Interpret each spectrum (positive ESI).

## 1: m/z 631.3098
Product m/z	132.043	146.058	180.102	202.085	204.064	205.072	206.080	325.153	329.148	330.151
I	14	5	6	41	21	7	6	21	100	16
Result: Ion formula probably C33H44N4NaO7+. Confidence 0.51. RT = 211 s.
Peak assignments: 206.080: C9H13NNaO3+; 204.064: C9H11NNaO3+; 202.085: C10H13NNaO2+; 180.102: C10H14NO2+; 146.058: C7H9NNaO+; 132.043: C6H7NNaO+
Ranked candidates for C33H44N4O7 [M+Na]+: CCC1=C(C)C(Cc2[nH]c(Cc3[nH]c(CC4NC(=O)C(C)=C4CCO)c(C)c3CCC(=O)O)c(CCC(=O)O)c2C)NC1=O (0.25); not listed (0.75)

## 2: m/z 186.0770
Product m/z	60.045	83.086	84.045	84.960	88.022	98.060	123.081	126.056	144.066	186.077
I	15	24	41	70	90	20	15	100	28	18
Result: Ion formula probably C8H12NO4+. The call may need more than this one scan. Confidence 0.66. RT = 201 s.
Peak assignments: 186.077: C8H12NO4+ (precursor); 144.066: C6H10NO3+; 126.056: C6H8NO2+; 98.060: C5H8NO+; 84.045: C4H6NO+; 83.086: C6H11+; 60.045: C2H6NO+
Ranked candidates: N-acetylglucosamine, CC(=O)NC1C(O)OC(CO)C(O)C1O as [M+H-2H2O]+ (0.44); CC(=O)NC1C2OCC(O2)C(O)C1O as [M+H-H2O]+ (0.05); N-Acetyl-D-Mannosamine, CC(=O)NC(C=O)C(O)C(O)C(O)CO as [M+H-2H2O]+ (0.04); not listed (0.47)

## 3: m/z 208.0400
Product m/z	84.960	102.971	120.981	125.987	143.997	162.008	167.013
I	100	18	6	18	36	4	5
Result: Likely calcium adduct ion: CaC7H10N3O2+. Confidence 0.80. RT = 202 s

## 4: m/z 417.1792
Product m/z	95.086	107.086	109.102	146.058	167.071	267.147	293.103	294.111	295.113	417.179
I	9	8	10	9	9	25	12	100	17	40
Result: Ion formula probably C23H26N2NaO4+. This ion alone may not settle the call. Confidence 0.80. RT = 219 s.
Peak assignments: 417.179: C23H26N2NaO4+ (precursor); 294.111: C16H17NNaO3+; 293.103: C16H16NNaO3+•; 267.147: C15H20N2NaO+; 167.071: C9H11O3+; 146.058: C7H9NNaO+; 109.102: C8H13+; 107.086: C8H11+; 95.086: C7H11+

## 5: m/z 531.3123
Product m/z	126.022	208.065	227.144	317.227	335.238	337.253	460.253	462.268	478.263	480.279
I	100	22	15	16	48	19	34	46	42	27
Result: Ion formula probably C26H47N2O7S+. Confidence 0.67. RT = 205 s.
Peak assignments: 478.263: C26H40NO5S+; 460.253: C26H38NO4S+; 227.144: C16H19O+; 208.065: C7H14NO4S+; 126.022: C2H8NO3S+
Ranked candidates for C26H43NO7S [M+NH4]+: CC(CCC(=O)NCCS(=O)(=O)O)C1CCC2C3C(=O)C(O)C4CC(O)CCC4(C)C3CCC12C (in silico) (0.14); not listed (0.86)

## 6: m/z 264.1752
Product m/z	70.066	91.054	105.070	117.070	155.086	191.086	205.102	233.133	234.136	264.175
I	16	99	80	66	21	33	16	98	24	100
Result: Likely Nortriptyline, CNCCC=C1c2ccccc2CCc2ccccc21 (C19H21N, [M+H]+). Confidence 0.74. RT = 222 s.
Peak assignments: 264.175: C19H22N+ (precursor); 233.133: C18H17+; 205.102: C16H13+ (*C=C1c2ccccc2CCc2ccccc21); 191.086: C15H11+; 155.086: C12H11+; 117.070: C9H9+; 105.070: C8H9+; 91.054: C7H7+ benzyl/tropylium; 70.066: C4H8N+
Ranked candidates for C19H21N [M+H]+: Nortriptyline, CNCCC=C1c2ccccc2CCc2ccccc21 (0.74); not listed (0.26)

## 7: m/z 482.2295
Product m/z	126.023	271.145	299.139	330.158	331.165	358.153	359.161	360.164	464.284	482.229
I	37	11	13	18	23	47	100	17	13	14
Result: No confident formula. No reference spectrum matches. RT = 206 s

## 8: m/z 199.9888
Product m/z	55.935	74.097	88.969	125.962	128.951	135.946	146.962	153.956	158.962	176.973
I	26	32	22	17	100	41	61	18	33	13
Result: Likely inorganic or metal-containing ion. Confidence 0.80. RT = 222 s

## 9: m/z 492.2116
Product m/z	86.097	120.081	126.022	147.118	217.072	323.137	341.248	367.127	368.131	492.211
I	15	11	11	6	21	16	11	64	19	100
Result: By mass alone: 147.118 C11H15+, 120.081 C8H10N+, 86.097 C5H12N+. Commonly read as 120.081 (phenylalanine immonium), 86.097 (leucine or isoleucine immonium), though other structures fit. No confident formula. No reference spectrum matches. RT = 204 s

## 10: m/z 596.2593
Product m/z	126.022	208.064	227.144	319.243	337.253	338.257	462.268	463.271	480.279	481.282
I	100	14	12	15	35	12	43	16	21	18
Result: Tentatively 3-Sulfocholyltaurine, CC(CCC(=O)NCCS(=O)(=O)O)C1CCC2C3C(O)CC4CC(OS(=O)(=O)O)CCC4(C)C3CC(O)C12C or a related isomer (C26H45NO10S2, [M+H]+). Confidence 0.51. RT = 204 s.
Peak assignments: 481.282: C26H41O8+; 337.253: C24H33O+; 319.243: C24H31+; 227.144: C16H19O+; 208.064: C7H14NO4S+; 126.022: C2H8NO3S+
Ranked candidates for C26H45NO10S2 [M+H]+: 3-Sulfocholyltaurine, CC(CCC(=O)NCCS(=O)(=O)O)C1CCC2C3C(O)CC4CC(OS(=O)(=O)O)CCC4(C)C3CC(O)C12C (0.14); CC(CCC(=O)NCCS(=O)(=O)O)C1CCC2C3C(OS(=O)(=O)O)CC4CC(O)CCC4(C)C3CC(O)C12C (0.06); CC(CCC(=O)NCCS(=O)(=O)O)C1CCC2C3C(OS(=O)(=O)O)C(O)C4CC(O)CCC4(C)C3CCC12C (0.03); not listed (0.77)

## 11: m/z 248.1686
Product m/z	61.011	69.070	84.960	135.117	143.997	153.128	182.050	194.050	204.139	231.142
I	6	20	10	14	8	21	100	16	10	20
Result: Losses from the precursor: NH3 to 231.142. By mass alone: 69.070 C5H9+. No confident formula. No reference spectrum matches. RT = 212 s

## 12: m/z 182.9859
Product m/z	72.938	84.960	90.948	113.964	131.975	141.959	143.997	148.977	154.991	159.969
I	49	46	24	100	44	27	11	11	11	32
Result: Likely inorganic or metal-containing ion. Confidence 0.80. RT = 201 s

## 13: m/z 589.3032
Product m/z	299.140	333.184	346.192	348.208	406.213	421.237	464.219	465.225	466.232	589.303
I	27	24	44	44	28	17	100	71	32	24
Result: Ion C33H41N4O6+, likely [M+H]+ of C33H40N4O6; structure open. Confidence 0.83. RT = 221 s.
Peak assignments: 589.303: C33H41N4O6+ (precursor); 464.219: C26H30N3O5+; 421.237: C25H31N3O3+•; 406.213: C24H28N3O3+; 348.208: C22H26N3O+; 346.192: C22H24N3O+; 333.184: C21H23N3O+•; 299.140: C17H19N2O3+
Ranked candidates for C33H40N4O6 [M+H]+: CC=C1C(=CC2=NC(=Cc3[nH]c(CC4NC(=O)C(CC)=C4C)c(C)c3CCC(=O)O)C(CCC(=O)O)=C2C)NC(=O)C1C (in silico) (0.10); not listed (0.90)

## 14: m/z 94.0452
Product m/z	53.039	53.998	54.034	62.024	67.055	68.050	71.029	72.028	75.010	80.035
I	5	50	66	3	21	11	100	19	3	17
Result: No confident formula. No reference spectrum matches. RT = 214 s

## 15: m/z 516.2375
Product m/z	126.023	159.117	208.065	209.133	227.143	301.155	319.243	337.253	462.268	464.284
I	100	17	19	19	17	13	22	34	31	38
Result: Ion formula probably C26H39NNaO6S+. This ion alone may not settle the call. Confidence 0.76. RT = 206 s.
Peak assignments: 337.253: C24H33O+; 227.143: C16H19O+; 208.065: C7H14NO4S+; 159.117: C12H15+; 126.023: C2H8NO3S+

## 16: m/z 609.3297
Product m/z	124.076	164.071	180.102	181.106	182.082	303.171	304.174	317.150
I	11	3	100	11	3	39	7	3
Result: Ion formula probably C33H45N4O7+. Class: Tetrapyrroles and derivatives. Confidence 0.87. RT = 209 s.
Peak assignments: 303.171: C17H23N2O3+; 180.102: C10H14NO2+; 124.076: C7H10NO+

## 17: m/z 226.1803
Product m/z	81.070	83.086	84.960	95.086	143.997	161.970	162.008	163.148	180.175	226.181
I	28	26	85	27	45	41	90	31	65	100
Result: Ion formula probably C13H24NO2+. Some main peaks are unassigned, so the spectrum may be mixed. RT = 221 s

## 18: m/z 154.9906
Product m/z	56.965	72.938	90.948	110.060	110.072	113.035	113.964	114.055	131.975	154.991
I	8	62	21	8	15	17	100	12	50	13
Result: Likely inorganic or metal-containing ion. Confidence 0.80. RT = 217 s

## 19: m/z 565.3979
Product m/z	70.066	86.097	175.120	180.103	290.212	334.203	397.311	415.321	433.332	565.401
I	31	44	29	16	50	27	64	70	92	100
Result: By mass alone: 86.097 C5H12N+, 70.066 C4H8N+. Commonly read as 86.097 (leucine or isoleucine immonium), 70.066 (proline immonium), though other structures fit. Tentative formulas, best first: C30H53N4O6+ (score 0.12, explains 100%). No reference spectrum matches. RT = 208 s

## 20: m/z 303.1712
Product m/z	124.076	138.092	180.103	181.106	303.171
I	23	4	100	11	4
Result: Ion formula probably C17H23N2O3+. Confidence 0.53. RT = 208 s.
Peak assignments: 303.171: C17H23N2O3+ (precursor); 180.103: C10H14NO2+; 124.076: C7H10NO+

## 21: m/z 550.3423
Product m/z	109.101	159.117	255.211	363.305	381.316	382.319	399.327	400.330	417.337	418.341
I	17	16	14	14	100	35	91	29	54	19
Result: Ion C27H52NO8S+, likely [M+NH4]+ of C27H48O8S; structure open. RT = 224 s

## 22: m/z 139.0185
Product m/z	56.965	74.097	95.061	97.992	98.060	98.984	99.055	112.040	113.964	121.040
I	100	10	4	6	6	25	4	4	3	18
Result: No confident formula. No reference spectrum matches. RT = 204 s

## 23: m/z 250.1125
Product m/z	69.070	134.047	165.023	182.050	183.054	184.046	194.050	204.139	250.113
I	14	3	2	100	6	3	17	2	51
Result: [M+H]+ of C11H15N5S; best candidate, uncertain: N-(3-methylbut-2-enyl)-2-methylsulfanyl-7H-purin-6-amine, CSc1nc(NCC=C(C)C)c2[nH]cnc2n1. Confidence 0.69. RT = 214 s.
Peak assignments: 250.113: C11H16N5S+ (precursor); 194.050: C7H8N5S+; 182.050: C6H8N5S+; 69.070: C5H9+
Ranked candidates for C11H15N5S [M+H]+: N-(3-methylbut-2-enyl)-2-methylsulfanyl-7H-purin-6-amine, CSc1nc(NCC=C(C)C)c2[nH]cnc2n1 (0.69); not listed (0.31)

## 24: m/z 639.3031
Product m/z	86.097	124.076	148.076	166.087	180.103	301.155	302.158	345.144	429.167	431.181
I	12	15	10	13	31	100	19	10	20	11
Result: By mass alone: 124.076 C7H10NO+, 86.097 C5H12N+. No confident formula. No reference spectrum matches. RT = 213 s

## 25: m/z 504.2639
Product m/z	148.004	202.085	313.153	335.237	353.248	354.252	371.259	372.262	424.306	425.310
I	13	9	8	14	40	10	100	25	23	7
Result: Ion formula probably C24H42NO8S+. RT = 214 s

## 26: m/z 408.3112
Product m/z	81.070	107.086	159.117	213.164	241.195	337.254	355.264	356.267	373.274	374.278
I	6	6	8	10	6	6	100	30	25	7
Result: Tentatively 7alpha-hydroxy-3-oxo-5beta-cholan-24-oate, CC(CCC(=O)O)C1CCC2C3C(O)CC4CC(=O)CCC4(C)C3CCC12C or a related isomer (C24H38O4, [M+NH4]+). Confidence 0.68. RT = 219 s.
Peak assignments: 373.274: C24H37O3+; 355.264: C24H35O2+; 337.254: C24H33O+; 213.164: C16H21+; 159.117: C12H15+; 107.086: C8H11+; 81.070: C6H9+
Ranked candidates for C24H38O4 [M+NH4]+: Apocholic acid, CC(CCC(=O)O)C1CCC2=C3CCC4CC(O)CCC4(C)C3CC(O)C21C (0.30); 7alpha-hydroxy-3-oxo-5beta-cholan-24-oate, CC(CCC(=O)O)C1CCC2C3C(O)CC4CC(=O)CCC4(C)C3CCC12C (0.12); not listed (0.58)

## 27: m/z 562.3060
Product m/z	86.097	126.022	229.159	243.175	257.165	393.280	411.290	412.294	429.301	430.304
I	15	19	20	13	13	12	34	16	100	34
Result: Ion C27H48NO9S+, likely [M+NH4]+ of C27H44O9S; structure open. RT = 216 s

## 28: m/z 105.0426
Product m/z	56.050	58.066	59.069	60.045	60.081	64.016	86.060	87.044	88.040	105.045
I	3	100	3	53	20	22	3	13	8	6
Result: Ion formula C4H6N2Na+; adduct and structure open. This ion alone may not settle the call. RT = 203 s

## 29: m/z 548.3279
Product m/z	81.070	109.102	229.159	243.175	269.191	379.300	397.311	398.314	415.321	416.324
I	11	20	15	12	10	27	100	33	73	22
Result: Ion C27H50NO8S+, likely [M+NH4]+ of C27H46O8S; structure open. RT = 215 s

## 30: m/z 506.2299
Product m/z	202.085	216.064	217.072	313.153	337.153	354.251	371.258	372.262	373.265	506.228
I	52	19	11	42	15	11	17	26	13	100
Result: Ion C26H33N3NaO6+, likely [M+Na]+ of C26H33N3O6; structure open. Confidence 0.86. RT = 215 s.
Peak assignments: 506.228: C26H33N3NaO6+ (precursor); 337.153: C18H22N2NaO3+; 313.153: C16H22N2NaO3+; 217.072: C9H13O6+; 216.064: C10H11NNaO3+; 202.085: C10H13NNaO2+

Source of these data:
Organism or sample type: Mus musculus
Mass spectrometer: Q-Exactive
Genotype: Apoe knockout
Material: feces
Project: ApoEKO IHC mousegut
